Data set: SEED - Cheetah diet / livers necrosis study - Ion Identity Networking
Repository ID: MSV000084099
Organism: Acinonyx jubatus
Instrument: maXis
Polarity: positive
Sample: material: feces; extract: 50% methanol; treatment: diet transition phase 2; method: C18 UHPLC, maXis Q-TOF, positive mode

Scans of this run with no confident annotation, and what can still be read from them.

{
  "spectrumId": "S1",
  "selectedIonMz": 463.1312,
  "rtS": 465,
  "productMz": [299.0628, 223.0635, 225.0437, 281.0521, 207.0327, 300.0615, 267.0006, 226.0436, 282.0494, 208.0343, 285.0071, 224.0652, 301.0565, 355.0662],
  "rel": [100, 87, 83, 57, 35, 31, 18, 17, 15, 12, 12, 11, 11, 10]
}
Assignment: Formula: undetermined. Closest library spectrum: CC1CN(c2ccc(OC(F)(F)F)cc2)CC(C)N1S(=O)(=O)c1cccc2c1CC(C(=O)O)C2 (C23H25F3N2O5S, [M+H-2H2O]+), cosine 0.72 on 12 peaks; too weak to name it.

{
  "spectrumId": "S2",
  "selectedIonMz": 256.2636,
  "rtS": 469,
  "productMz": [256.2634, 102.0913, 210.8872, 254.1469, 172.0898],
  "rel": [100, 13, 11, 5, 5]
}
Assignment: Ion C16H34NO+, likely [M+H]+ of C16H33NO; structure open.

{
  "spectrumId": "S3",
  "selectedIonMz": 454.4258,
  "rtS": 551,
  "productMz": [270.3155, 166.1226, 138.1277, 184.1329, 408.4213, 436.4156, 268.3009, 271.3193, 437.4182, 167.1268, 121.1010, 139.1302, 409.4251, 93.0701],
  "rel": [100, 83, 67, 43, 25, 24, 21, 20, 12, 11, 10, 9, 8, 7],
  "ann": ["C18H40N+", "C10H16NO+", "C9H16N+", "C10H18NO2+", "C27H54NO+", "C28H54NO2+", "C18H38N+", "", "", "", "C9H13+", "", "", "C7H9+"]
}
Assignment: [M+H]+ of C28H55NO3; a weak lead is 10-(octadecylamino)-10-oxodecanoic acid, CCCCCCCCCCCCCCCCCCNC(=O)CCCCCCCCC(=O)O or something close to it.
Candidates for C28H55NO3 [M+H]+, with the chance of each: 10-(octadecylamino)-10-oxodecanoic acid, CCCCCCCCCCCCCCCCCCNC(=O)CCCCCCCCC(=O)O (0.69); none of these (0.31)

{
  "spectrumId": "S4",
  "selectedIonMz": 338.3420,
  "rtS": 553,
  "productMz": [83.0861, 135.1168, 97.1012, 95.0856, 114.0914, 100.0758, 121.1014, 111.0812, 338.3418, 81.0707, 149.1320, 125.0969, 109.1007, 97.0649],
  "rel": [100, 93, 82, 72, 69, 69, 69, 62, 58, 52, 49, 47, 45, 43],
  "ann": ["C6H11+", "C10H15+", "C7H13+", "C7H11+", "C6H12NO+", "C5H10NO+", "C9H13+", "C7H11O+", "precursor", "C6H9+", "C11H17+", "C8H13O+", "C8H13+", "C6H9O+"]
}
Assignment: Ion C22H44NO+, likely [M+H]+ of C22H43NO; structure open.

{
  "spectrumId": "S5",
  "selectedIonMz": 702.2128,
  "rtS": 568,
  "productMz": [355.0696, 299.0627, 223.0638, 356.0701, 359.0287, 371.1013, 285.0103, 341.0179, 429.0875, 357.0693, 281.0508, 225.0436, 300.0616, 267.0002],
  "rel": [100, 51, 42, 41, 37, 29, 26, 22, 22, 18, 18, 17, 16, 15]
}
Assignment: Formula: undetermined. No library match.

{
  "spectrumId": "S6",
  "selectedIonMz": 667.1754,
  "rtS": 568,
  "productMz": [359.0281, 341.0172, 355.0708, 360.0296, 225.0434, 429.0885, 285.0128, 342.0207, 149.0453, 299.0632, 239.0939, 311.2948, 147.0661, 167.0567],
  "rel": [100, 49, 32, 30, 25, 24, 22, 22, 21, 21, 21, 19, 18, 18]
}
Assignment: Likely siloxane background ion.

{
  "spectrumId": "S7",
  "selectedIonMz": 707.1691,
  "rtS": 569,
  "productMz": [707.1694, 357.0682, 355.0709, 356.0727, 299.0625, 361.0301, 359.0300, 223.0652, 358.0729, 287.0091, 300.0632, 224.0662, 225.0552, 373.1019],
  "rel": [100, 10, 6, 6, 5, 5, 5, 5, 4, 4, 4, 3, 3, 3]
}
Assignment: Formula: undetermined. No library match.

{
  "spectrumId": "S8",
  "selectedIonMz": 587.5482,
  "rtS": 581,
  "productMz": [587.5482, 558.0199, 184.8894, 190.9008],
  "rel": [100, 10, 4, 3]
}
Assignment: Ion formula C36H72N2NaO2+; adduct and structure open. Another ion of the same compound would help confirm this.
